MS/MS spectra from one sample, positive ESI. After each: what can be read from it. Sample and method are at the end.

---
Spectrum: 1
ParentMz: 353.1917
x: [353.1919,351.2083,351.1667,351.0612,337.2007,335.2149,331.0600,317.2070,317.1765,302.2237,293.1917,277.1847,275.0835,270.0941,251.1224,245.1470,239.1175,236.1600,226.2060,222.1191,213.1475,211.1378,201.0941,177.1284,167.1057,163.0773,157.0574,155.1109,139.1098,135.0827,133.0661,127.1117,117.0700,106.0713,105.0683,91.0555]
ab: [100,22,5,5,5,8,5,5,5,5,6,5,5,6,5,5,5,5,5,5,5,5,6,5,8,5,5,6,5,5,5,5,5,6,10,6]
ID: Tentative composition C17H30NaO6+. Another ion of the same compound would help confirm this. RT 281 s.

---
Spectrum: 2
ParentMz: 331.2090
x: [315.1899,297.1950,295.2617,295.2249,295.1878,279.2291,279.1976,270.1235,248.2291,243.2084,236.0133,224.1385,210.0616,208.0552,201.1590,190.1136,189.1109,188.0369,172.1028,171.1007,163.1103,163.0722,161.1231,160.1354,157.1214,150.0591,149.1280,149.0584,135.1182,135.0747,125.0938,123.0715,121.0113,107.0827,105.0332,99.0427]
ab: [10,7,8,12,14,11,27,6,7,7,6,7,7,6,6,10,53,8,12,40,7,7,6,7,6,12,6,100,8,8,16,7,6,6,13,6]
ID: Tentative composition C17H31O6+. This scan alone may not settle the call. RT 280 s.
Annotated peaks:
  99.0427 C5H7O2+
  105.0332 C7H5O+
  121.0113 C3H5O5+
  125.0938 C8H13O+
  149.0584 C9H9O2+ (C8H22O4 lost)
  157.1214 C9H17O2+ (C8H14O4 lost)
  163.1103 C11H15O+ (C6H16O5 lost)
  171.1007 C9H15O3+ (C8H16O3 lost)
  189.1109 C9H17O4+ (C8H14O2 lost)
  295.1878 C17H27O4+ (2 H2O lost)

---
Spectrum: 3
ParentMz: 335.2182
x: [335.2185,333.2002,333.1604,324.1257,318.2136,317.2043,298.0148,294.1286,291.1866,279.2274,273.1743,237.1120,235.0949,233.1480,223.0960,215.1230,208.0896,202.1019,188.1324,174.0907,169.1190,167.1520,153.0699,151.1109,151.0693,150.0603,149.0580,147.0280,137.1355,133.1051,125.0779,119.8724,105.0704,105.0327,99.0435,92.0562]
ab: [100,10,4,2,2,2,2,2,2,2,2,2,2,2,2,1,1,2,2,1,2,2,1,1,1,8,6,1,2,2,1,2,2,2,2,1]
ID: Tentative composition C20H31O4+. This scan alone may not settle the call. RT 289 s.

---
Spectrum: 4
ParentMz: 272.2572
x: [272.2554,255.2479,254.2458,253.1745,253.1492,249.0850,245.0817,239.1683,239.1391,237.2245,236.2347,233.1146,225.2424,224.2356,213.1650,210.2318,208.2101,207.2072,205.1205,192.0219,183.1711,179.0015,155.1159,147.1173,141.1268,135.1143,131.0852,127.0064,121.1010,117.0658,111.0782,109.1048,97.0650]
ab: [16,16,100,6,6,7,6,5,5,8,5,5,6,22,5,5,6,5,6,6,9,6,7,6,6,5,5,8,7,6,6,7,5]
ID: C16H34NO2+; most likely C16H33NO2 as [M+H]+. No structure assigned. RT 286 s.
Annotated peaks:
  97.0650 C6H9O+ (C10H25NO lost)
  111.0782 C7H11O+ (C9H23NO lost)
  121.1010 C9H13+ (C7H21NO2 lost)
  135.1143 C10H15+ (C6H19NO2 lost)
  141.1268 C9H17O+ (C7H17NO lost)
  147.1173 C11H15+ (C5H19NO2 lost)
  183.1711 C12H23O+ (C4H11NO lost)
  207.2072 C15H27+ (CH7NO2 lost)
  224.2356 C15H30N+ (CH4O2 lost)
  236.2347 C16H30N+ (2 H2O lost)
  254.2458 C16H32NO+ (H2O lost)
  272.2554 C16H34NO2+ precursor

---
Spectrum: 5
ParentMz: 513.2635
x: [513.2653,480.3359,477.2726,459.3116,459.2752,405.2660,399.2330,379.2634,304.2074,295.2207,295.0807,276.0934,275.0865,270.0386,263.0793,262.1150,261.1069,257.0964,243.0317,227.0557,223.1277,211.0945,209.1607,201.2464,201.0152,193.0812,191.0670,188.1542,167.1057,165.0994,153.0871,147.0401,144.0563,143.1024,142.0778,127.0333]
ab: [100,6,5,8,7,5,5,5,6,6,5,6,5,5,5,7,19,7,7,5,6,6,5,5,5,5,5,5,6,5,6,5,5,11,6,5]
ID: Tentatively O=C(CCCCC(=O)OCCCCOC(=O)CCCCC(=O)OCCCCO)OCCCCO (C24H42O10, [M+Na]+). Another ion of the same compound would help confirm this. RT 280 s.
Annotated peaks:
  147.0401 C7H8NaO2+
  153.0871 C7H14NaO2+
  167.1057 C10H15O2+
  193.0812 C9H14NaO3+
  223.1277 C11H20NaO3+
  227.0557 C10H11O6+
  243.0317 C6H11O10+
  261.1069 C13H18NaO4+
  295.0807 C12H16NaO7+
  295.2207 C16H32NaO3+
  379.2634 C19H39O7+ (C5H3NaO3 lost)
  513.2653 C24H42NaO10+ precursor

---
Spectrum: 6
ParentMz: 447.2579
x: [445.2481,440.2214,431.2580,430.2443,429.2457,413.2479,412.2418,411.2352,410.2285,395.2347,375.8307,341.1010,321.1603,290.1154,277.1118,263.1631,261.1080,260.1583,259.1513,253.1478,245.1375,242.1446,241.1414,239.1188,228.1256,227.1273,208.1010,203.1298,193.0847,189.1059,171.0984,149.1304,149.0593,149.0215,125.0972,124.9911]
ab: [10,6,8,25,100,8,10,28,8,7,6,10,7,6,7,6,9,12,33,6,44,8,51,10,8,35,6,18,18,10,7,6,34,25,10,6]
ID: Tentative composition C22H39O9+. RT 272 s.
Annotated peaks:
  125.0972 C8H13O+
  149.0215 C8H5O3+
  149.0593 C9H9O2+
  149.1304 C11H17+
  193.0847 C11H13O3+
  227.1273 C12H19O4+
  241.1414 C13H21O4+
  245.1375 C12H21O5+
  259.1513 C13H23O5+ (C9H16O4 lost)
  411.2352 C22H35O7+ (2 H2O lost)
  429.2457 C22H37O8+ (H2O lost)

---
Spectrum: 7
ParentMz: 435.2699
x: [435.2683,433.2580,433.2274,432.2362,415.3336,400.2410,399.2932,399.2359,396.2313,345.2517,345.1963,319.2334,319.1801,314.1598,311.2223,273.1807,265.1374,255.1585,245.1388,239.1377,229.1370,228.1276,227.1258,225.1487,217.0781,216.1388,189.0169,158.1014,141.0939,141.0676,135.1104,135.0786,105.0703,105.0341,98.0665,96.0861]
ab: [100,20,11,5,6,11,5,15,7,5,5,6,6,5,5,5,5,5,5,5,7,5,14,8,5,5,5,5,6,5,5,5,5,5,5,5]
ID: Tentative composition C23H40NaO6+. Another ion of the same compound would help confirm this. RT 272 s.

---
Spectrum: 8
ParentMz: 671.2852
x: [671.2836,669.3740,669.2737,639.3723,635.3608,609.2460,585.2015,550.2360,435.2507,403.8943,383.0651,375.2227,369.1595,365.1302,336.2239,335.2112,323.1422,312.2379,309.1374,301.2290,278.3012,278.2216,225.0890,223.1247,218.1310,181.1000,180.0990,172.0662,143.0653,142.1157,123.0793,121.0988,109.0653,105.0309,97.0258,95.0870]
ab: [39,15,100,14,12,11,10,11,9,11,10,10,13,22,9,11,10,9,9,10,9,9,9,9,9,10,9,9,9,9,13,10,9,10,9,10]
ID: Composition C30H48NaO15+; not identified further. Another ion of the same compound would help confirm this. RT 289 s.

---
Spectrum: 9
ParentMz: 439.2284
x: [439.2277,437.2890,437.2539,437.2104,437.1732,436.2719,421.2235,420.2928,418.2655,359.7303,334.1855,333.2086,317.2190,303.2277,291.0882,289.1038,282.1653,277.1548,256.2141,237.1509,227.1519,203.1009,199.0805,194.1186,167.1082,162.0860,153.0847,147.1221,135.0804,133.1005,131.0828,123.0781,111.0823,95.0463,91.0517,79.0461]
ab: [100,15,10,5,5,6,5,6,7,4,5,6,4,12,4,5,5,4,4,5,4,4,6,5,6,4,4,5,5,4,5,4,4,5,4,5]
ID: Tentative composition C21H36NaO8+. Another ion of the same compound would help confirm this. RT 275 s.

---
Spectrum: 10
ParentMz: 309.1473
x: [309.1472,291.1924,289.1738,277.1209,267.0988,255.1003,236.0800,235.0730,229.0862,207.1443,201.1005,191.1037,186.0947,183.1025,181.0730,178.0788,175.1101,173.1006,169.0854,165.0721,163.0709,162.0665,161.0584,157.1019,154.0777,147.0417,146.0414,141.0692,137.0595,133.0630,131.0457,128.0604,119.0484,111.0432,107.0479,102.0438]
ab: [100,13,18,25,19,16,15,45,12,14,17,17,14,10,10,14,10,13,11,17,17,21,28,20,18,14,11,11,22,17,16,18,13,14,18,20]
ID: Tentative composition C20H21O3+. This scan alone may not settle the call. RT 285 s.
Annotated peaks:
  107.0479 C7H7O+
  111.0432 C6H7O2+ (C14H14O lost)
  119.0484 C8H7O+ (C12H14O2 lost)
  133.0630 C9H9O+ (C11H12O2 lost)
  137.0595 C8H9O2+ (C12H12O lost)
  141.0692 C11H9+ (C9H12O3 lost)
  147.0417 C9H7O2+ (C11H14O lost)
  157.1019 C12H13+ (C8H8O3 lost)
  161.0584 C10H9O2+ (C10H12O lost)
  169.0854 C9H13O3+ (C11H8 lost)
  175.1101 C12H15O+ (C8H6O2 lost)
  183.1025 C10H15O3+ (C10H6 lost)
  191.1037 C12H15O2+ (C8H6O lost)
  229.0862 C14H13O3+ (C6H8 lost)
  235.0730 C16H11O2+ (C4H10O lost)
  255.1003 C16H15O3+ (C4H6 lost)
  267.0988 C17H15O3+ (C3H6 lost)
  277.1209 C19H17O2+ (CH4O lost)
  309.1472 C20H21O3+ precursor

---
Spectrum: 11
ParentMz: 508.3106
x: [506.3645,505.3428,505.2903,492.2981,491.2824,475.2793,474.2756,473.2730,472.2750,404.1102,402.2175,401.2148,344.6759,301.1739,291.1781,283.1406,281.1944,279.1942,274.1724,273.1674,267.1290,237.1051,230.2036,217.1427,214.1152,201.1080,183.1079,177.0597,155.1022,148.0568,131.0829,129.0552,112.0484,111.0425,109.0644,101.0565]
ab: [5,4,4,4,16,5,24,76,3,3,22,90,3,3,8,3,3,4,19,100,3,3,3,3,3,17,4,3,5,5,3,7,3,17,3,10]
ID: C24H46NO10+; most likely C24H42O10 as [M+NH4]+. No structure assigned. This scan alone may not settle the call. RT 279 s.
Ranked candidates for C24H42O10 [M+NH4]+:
  33% O=C(CCCCC(=O)OCCCCOC(=O)CCCCC(=O)OCCCCO)OCCCCO
  67% none of these
Annotated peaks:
  111.0425 C6H7O2+
  129.0552 C6H9O3+
  273.1674 C14H25O5+
  291.1781 C14H27O6+
  473.2730 C24H41O9+ (H2O + NH3 lost)
  491.2824 C24H43O10+ (NH3 lost)

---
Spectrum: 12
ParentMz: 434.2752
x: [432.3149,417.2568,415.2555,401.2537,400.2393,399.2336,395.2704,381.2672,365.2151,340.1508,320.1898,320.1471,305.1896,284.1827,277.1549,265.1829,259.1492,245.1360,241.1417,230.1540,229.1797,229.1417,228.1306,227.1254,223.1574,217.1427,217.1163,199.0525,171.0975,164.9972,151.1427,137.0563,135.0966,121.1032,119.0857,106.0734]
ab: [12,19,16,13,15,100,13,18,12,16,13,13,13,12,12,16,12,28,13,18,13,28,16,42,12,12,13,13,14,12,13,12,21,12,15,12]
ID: Tentative composition C21H40NO8+. This scan alone may not settle the call. RT 276 s.

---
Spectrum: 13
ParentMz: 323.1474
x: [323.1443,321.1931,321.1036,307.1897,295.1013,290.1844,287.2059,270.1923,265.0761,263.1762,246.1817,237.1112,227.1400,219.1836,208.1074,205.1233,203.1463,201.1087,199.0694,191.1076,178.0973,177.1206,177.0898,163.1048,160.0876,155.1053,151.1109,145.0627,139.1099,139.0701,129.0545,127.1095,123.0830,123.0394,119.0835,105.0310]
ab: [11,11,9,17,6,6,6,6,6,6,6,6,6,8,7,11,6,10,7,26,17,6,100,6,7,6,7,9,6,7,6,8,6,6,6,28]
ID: C17H23O6+; most likely C17H22O6 as [M+H]+. No structure assigned. This scan alone may not settle the call. RT 285 s.
Annotated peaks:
  119.0835 C9H11+
  127.1095 C8H15O+ (C9H8O5 lost)
  129.0545 C6H9O3+ (C11H14O3 lost)
  139.1099 C9H15O+ (C8H8O5 lost)
  145.0627 C10H9O+ (C7H14O5 lost)
  151.1109 C10H15O+ (C7H8O5 lost)
  155.1053 C9H15O2+ (C8H8O4 lost)
  177.0898 C11H13O2+ (C6H10O4 lost)
  191.1076 C12H15O2+ (C5H8O4 lost)
  201.1087 C10H17O4+ (C7H6O2 lost)
  205.1233 C13H17O2+ (C4H6O4 lost)
  227.1400 C16H19O+ (CH4O5 lost)
  237.1112 C13H17O4+ (C4H6O2 lost)
  323.1443 C17H23O6+ precursor

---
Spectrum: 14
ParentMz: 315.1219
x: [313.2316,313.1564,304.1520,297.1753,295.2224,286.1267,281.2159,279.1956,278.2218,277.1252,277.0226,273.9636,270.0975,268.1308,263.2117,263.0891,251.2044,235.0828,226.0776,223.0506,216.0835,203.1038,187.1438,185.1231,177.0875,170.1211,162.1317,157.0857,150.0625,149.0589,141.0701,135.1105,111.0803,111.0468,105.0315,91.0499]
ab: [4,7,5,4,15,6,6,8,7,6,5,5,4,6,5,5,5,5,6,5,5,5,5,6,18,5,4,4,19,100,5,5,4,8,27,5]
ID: Tentatively Diethylene glycol dibenzoate, O=C(OCCOCCOC(=O)c1ccccc1)c1ccccc1 (C18H18O5, [M+H]+). RT 277 s.
Ranked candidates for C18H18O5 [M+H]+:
  56% Diethylene glycol dibenzoate, O=C(OCCOCCOC(=O)c1ccccc1)c1ccccc1
  44% none of these
Annotated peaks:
  105.0315 C7H5O+
  111.0803 C7H11O+
  141.0701 C11H9+ (C7H10O5 lost)
  149.0589 C9H9O2+ (C9H10O3 lost)
  157.0857 C8H13O3+ (C10H6O2 lost)
  203.1038 C13H15O2+ (C5H4O3 lost)
  263.0891 C14H15O5+ (C4H4 lost)

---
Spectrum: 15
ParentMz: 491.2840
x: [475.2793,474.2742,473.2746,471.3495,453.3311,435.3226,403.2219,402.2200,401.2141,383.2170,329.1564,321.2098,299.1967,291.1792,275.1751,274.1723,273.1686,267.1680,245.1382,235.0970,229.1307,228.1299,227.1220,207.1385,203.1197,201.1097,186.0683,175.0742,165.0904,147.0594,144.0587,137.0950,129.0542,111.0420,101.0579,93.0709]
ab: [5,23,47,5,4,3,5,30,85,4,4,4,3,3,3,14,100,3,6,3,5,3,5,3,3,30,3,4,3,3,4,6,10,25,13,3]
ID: Tentatively O=C(CCCCC(=O)OCCCCOC(=O)CCCCC(=O)OCCCCO)OCCCCO (C24H42O10, [M+H]+). RT 279 s.
Ranked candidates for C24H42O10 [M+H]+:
  62% O=C(CCCCC(=O)OCCCCOC(=O)CCCCC(=O)OCCCCO)OCCCCO
  38% none of these
Annotated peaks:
  101.0579 C5H9O2+
  111.0420 C6H7O2+
  129.0542 C6H9O3+
  137.0950 C9H13O+
  201.1097 C10H17O4+
  245.1382 C12H21O5+
  273.1686 C14H25O5+
  401.2141 C20H33O8+ (C4H10O2 lost)
  473.2746 C24H41O9+ (H2O lost)

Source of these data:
Organism or sample type: Homo sapiens
Acquired on: maXis
This injection: material: skin swab
Study: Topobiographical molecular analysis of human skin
